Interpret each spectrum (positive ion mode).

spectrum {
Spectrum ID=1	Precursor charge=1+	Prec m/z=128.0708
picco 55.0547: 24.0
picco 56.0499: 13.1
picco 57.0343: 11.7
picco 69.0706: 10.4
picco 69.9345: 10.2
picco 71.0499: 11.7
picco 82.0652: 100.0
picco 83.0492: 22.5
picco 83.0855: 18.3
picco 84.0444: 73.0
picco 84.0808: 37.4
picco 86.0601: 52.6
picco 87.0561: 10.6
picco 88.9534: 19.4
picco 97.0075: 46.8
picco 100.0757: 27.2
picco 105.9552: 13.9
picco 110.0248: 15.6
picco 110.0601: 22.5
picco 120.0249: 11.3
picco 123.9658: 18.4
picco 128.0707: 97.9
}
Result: C6H10NO2+; most likely C6H9NO2 as [M+H]+. No structure assigned. (p = 0.81). RT = 0.1 min.
Possible structures for C6H11NO3 [M+H-H2O]+ (probability): Allysine, NC(CCCC=O)C(=O)O: 10%; 5-oxo-norleucine, CC(=O)CCC(N)C(=O)O: 5%; other: 85%
Fragment ions: 55.0547 = C4H7+ (loss of C2H3NO2); 56.0499 = C3H6N+ (loss of C3H4O2); 57.0343 = C3H5O+ (loss of C3H5NO); 69.0706 = C5H9+ (loss of CHNO2); 71.0499 = C4H7O+ (loss of C2H3NO); 82.0652 = C5H8N+ (loss of CH2O2); 83.0492 = C5H7O+ (loss of CH3NO); 84.0444 = C4H6NO+ (loss of C2H4O); 84.0808 = C5H10N+ (loss of CO2); 86.0601 = C4H8NO+ (loss of C2H2O); 100.0757 = C5H10NO+ (loss of CO); 110.0601 = C6H8NO+ (loss of H2O); 128.0707 = C6H10NO2+ precursor

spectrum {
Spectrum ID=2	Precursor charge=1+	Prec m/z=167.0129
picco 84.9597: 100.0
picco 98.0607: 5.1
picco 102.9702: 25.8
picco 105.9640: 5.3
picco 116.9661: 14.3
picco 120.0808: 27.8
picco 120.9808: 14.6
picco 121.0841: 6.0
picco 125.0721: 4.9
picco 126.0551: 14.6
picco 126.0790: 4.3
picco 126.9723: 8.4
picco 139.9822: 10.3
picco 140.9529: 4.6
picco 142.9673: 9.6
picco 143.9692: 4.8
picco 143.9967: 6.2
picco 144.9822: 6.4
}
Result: Likely calcium adduct ion: CaC5H7N2O2+. (p = 0.86). RT = 0.1 min

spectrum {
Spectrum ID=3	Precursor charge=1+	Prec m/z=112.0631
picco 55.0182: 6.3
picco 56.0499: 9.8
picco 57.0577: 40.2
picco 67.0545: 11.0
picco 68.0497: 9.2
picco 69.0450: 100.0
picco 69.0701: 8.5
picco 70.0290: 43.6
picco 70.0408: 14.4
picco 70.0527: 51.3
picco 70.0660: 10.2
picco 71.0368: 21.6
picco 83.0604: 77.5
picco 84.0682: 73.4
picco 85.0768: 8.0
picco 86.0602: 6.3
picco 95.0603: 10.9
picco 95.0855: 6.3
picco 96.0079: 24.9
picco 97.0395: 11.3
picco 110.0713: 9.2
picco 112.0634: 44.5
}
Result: Neutral losses: CO to 84.0682, C2H2O to 70.0527. By mass alone: 97.0395 C4H5N2O+, 95.0603 C5H7N2+, 83.0604 C4H7N2+, 70.0660 C4H8N+, 70.0290 C3H4NO+, 69.0450 C3H5N2+, 68.0497 C4H6N+, 67.0545 C5H7+, 56.0499 C3H6N+, 55.0182 C3H3O+. Formula: undetermined. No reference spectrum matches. RT = 0.1 min

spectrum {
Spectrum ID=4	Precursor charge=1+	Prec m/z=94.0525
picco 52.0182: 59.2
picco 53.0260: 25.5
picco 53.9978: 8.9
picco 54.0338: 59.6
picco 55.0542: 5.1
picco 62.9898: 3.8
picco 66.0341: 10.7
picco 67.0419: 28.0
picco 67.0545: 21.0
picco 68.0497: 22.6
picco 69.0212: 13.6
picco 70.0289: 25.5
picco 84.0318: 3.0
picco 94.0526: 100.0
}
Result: Neutral losses: HCN to 67.0419. By mass alone: 66.0341 C4H4N+, 54.0338 C3H4N+, 52.0182 C3H2N+. Formula: undetermined. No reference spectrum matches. RT = 0.0 min

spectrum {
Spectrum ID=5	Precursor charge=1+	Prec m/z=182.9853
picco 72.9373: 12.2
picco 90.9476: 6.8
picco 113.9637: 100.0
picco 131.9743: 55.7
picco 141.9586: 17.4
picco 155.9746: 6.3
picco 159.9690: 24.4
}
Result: Likely inorganic or metal-containing ion. (p = 0.80). RT = 0.1 min

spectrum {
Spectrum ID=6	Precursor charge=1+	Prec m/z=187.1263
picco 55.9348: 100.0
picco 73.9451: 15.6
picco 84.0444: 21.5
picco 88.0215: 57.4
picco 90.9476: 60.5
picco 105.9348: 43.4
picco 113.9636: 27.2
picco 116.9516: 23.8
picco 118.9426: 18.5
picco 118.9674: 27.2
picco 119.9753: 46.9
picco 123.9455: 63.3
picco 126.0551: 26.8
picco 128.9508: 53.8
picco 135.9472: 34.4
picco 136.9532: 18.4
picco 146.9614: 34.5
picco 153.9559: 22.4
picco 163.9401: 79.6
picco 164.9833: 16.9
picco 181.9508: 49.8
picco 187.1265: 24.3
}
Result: Likely inorganic or metal-containing ion. (p = 0.80). RT = 0.1 min

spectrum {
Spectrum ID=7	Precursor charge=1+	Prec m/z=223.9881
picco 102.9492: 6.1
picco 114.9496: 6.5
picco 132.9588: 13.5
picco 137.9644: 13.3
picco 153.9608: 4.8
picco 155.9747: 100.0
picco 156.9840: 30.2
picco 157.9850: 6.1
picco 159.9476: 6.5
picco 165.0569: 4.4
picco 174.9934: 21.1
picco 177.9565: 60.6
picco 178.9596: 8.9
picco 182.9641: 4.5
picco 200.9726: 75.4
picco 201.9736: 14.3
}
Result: Likely inorganic or metal-containing ion. (p = 0.80). RT = 0.1 min

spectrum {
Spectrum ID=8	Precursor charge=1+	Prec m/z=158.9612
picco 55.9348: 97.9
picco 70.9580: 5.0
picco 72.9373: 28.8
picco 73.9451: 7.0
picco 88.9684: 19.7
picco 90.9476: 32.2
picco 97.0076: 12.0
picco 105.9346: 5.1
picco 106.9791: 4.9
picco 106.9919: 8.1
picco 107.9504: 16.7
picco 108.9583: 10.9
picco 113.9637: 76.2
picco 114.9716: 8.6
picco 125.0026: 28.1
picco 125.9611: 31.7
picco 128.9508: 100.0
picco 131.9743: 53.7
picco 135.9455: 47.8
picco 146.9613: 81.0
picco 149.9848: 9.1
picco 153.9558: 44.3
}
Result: Likely inorganic or metal-containing ion. (p = 0.80). RT = 0.1 min

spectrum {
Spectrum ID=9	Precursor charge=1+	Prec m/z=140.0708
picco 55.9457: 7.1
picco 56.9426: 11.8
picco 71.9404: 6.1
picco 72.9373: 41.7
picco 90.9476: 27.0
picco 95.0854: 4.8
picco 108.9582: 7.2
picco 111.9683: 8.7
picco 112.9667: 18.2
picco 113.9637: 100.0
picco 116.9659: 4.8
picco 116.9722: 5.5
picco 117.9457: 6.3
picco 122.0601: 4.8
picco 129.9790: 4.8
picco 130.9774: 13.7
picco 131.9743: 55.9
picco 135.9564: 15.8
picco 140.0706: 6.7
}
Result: Likely inorganic or metal-containing ion. (p = 0.80). RT = 0.1 min

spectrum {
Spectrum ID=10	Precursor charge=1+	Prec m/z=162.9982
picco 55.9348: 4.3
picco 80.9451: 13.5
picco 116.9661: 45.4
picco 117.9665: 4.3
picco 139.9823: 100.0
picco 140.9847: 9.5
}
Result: Likely inorganic or metal-containing ion. (p = 0.80). RT = 0.1 min

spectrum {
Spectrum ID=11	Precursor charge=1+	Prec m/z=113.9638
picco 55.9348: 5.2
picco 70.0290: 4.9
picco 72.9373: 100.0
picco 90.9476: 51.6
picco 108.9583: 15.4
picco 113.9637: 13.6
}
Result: Likely iron adduct ion: FeC2H4NO+. (p = 0.97). RT = 0.1 min

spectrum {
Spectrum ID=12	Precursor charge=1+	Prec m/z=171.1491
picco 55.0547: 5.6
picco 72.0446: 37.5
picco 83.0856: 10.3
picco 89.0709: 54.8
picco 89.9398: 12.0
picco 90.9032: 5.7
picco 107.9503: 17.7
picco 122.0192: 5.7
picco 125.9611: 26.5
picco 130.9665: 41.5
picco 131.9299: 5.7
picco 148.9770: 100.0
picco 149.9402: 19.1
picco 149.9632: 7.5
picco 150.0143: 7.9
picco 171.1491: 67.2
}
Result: Tentative composition C9H19N2O+. Some main peaks are unassigned, so the spectrum may be mixed. RT = 0.1 min

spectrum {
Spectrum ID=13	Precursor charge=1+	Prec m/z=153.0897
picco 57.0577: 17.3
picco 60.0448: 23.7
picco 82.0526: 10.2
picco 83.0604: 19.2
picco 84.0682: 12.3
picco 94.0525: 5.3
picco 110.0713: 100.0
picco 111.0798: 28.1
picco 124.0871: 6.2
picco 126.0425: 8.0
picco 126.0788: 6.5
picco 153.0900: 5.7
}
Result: Tentative composition C9H13O2+. RT = 0.0 min

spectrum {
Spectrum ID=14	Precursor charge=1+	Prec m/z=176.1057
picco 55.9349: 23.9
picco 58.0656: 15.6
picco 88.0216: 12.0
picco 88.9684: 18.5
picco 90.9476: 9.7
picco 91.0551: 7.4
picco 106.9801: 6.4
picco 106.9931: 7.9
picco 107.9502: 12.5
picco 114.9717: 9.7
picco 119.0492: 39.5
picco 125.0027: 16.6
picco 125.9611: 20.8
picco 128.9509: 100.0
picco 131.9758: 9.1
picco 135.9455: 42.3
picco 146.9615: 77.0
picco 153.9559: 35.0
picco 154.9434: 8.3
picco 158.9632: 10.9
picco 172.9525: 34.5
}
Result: By mass alone: 58.0656 C3H8N+. Formula: undetermined. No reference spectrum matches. RT = 0.1 min

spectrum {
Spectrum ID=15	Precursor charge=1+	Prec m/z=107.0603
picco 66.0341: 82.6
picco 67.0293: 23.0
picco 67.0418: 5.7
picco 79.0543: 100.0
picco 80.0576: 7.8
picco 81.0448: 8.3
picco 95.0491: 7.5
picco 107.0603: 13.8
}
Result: Ion formula C6H7N2+; adduct and structure open. (p = 1.00). RT = 0.1 min.
Fragment ions: 66.0341 = C4H4N+ (loss of C2H3N); 67.0293 = C3H3N2+ (loss of C3H4); 81.0448 = C4H5N2+ (loss of C2H2); 107.0603 = C6H7N2+ precursor

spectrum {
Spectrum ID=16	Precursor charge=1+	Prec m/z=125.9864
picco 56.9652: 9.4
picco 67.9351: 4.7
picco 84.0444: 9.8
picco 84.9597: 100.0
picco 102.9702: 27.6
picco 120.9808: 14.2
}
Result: Likely calcium adduct ion: CaC3H4NO2+. (p = 0.65). RT = 0.1 min

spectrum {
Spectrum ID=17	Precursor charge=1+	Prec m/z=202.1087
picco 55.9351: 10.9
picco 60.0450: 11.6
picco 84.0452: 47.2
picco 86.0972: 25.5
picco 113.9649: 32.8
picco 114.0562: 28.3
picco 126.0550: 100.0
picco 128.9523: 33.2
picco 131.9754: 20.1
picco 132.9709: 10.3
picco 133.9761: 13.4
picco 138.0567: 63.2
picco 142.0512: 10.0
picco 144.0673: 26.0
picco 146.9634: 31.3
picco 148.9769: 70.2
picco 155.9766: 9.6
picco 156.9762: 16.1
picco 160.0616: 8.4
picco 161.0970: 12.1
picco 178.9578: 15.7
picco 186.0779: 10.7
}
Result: Tentative composition C10H12N5+. This ion alone may not settle the call. Some main peaks are unassigned, so the spectrum may be mixed. RT = 0.1 min

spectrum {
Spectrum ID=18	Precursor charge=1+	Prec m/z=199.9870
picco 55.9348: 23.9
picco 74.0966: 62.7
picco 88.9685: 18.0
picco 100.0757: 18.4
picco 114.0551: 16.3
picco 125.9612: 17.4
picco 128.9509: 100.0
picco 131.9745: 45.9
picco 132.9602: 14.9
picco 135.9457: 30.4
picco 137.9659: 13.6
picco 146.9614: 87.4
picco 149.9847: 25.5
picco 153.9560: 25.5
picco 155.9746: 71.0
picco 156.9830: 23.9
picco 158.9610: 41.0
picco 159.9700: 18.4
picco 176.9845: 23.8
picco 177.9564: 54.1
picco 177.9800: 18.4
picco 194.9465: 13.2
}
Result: Likely inorganic or metal-containing ion. (p = 0.80). RT = 0.1 min

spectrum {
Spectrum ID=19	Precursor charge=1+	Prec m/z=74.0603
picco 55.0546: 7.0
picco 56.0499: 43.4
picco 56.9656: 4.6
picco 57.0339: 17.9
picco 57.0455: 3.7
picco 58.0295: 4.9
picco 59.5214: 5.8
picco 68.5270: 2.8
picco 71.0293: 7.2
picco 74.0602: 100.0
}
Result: C3H8NO+; most likely C3H7NO as [M+H]+. No structure assigned. (p = 0.92). RT = 0.1 min.
Possible structures for C3H7NO [M+H]+ (probability): Aminoacetone, CC(=O)CN: 42%; Acetone oxime, CC(C)=NO: 6%; N-Methylacetamide, CNC(C)=O: 3%; 3-Aminopropanal, NCCC=O: 3%; other: 46%
Fragment ions: 56.0499 = C3H6N+ (loss of H2O); 57.0339 = C3H5O+ (loss of NH3); 58.0295 = C2H4NO+ (loss of CH4); 74.0602 = C3H8NO+ precursor

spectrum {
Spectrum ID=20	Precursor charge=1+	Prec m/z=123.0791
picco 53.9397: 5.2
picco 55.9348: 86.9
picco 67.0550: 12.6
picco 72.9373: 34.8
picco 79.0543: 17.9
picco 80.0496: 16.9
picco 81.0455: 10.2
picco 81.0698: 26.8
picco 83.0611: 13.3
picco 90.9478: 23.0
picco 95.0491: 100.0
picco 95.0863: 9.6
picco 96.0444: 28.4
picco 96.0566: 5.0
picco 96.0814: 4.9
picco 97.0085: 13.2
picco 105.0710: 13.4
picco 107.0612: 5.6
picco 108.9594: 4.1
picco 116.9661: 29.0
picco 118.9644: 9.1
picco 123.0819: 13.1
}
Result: Neutral losses: C2H4 to 95.0491, C2H2O to 81.0698. By mass alone: 83.0611 C4H7N2+, 81.0698 C6H9+, 81.0455 C4H5N2+, 80.0496 C5H6N+, 79.0543 C6H7+, 67.0550 C5H7+. Formula: undetermined. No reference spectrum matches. RT = 0.1 min

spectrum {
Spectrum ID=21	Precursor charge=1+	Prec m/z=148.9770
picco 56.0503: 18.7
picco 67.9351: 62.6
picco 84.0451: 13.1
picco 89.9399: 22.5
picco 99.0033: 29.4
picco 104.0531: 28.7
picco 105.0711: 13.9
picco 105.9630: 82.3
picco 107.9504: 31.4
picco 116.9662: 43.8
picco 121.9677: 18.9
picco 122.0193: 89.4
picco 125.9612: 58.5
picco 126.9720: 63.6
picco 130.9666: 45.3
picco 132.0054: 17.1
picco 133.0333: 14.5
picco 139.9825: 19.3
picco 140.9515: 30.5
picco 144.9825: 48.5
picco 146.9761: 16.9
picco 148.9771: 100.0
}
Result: Likely inorganic or metal-containing ion. (p = 0.80). RT = 0.1 min

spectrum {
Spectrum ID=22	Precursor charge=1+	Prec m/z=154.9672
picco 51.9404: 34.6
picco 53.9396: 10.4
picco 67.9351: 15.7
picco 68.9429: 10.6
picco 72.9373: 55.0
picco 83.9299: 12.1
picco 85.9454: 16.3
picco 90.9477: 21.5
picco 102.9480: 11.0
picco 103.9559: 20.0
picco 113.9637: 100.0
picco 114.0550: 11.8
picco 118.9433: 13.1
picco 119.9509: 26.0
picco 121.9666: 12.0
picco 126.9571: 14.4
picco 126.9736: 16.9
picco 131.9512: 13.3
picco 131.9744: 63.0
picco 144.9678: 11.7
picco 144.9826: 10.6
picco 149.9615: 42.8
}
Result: Likely inorganic or metal-containing ion. (p = 0.80). RT = 0.1 min

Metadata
Species: Mus musculus
Mass spectrometer: Q-Exactive
Study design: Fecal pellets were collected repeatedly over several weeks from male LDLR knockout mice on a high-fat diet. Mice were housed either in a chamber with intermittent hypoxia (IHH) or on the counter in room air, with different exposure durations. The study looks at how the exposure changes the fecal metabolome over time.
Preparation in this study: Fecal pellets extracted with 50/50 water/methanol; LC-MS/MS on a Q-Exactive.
Sample metadata: genotype: LDLR knockout; dose: 8 weeks; cage: 1; material: feces; medium: high-fat diet; setting: In chamber; treatment: intermittent hypoxia (IHH); extract: 50/50 water/methanol; time: collection 13; latitude and longitude as deposited: 32.84 N, 117.26 W
Project: Mouse Fecal Metabolites
Repository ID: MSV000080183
